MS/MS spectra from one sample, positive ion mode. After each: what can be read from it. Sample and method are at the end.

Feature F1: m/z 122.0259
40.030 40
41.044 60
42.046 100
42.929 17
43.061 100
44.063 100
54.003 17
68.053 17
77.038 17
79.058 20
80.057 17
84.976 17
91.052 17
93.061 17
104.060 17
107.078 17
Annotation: Tentative composition C3H8NO2S+. This ion alone may not settle the call. Much of the strong signal is not assigned to this ion. Retention time: 251 s.

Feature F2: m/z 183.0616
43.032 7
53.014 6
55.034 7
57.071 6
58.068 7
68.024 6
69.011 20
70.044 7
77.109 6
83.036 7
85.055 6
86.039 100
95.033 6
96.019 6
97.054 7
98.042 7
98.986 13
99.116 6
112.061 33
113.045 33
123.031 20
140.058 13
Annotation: Tentative composition C5H7N6O2+. This spectrum alone may not be enough to confirm it. Much of the strong signal is not assigned to this ion. Retention time: 251 s.

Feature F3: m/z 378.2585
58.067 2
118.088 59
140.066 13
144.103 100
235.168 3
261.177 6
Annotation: Ranked ion formulas (unconfirmed): C17H36N3O6+ 0.73. The first would be C17H35N3O6 as [M+H]+. Assuming C17H36N3O6+: fragments: 144.103 C7H14NO2+, 118.088 C5H12NO2+. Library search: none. Retention time: 254 s.

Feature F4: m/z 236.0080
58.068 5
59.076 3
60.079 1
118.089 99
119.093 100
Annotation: Tentative composition C3H12NO7P2+. Much of the strong signal is not assigned to this ion. The spectrum may be mixed. Retention time: 254 s.

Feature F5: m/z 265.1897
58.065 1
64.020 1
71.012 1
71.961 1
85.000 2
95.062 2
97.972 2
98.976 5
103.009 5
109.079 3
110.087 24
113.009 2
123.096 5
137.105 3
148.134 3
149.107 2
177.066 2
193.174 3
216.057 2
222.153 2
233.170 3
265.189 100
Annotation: Small ions: 148.134 C7H18NO2+, 71.012 C3H3O2+, 58.065 C3H8N+. No confident formula. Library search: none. Retention time: 255 s.

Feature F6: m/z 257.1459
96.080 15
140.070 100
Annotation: Tentative composition C10H22N2NaO4+. Retention time: 257 s.
Annotated peaks: 140.070 = C5H11NNaO2+

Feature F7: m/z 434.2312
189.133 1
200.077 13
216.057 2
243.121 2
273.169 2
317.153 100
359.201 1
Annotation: Ranked ion formulas (unconfirmed): C19H36N3O6S+ 0.08. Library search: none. Retention time: 257 s.

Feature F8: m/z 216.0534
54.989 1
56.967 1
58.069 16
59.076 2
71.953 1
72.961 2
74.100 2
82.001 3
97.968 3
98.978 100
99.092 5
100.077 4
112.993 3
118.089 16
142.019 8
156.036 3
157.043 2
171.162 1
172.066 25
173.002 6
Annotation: Precursor loses CO2 to 172.066. Small ions: 99.092 C5H11N2+. No confident formula. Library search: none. Retention time: 258 s.

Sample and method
Organism or sample type: Haliotis discus hannai
Mass spectrometer: ABI Sciex 5600 TripleTOF
Study design: Juvenile Pacific abalone were acclimated at 10 °C or 30 °C for 62 days, then exposed to acute 31 °C heat stress. Hepatopancreas metabolomes were compared before and after heat exposure to study metabolic adaptation to heat.
Sample: material: hepatopancreas; treatment: 31 °C acute heat for 3 hours; method: positive ion mode, HILIC; acclimation: 30 °C for 62 days; chromatography: HILIC; Acquity UPLC BEH Amide (100 x 2.1mm, 1.7µm)
Data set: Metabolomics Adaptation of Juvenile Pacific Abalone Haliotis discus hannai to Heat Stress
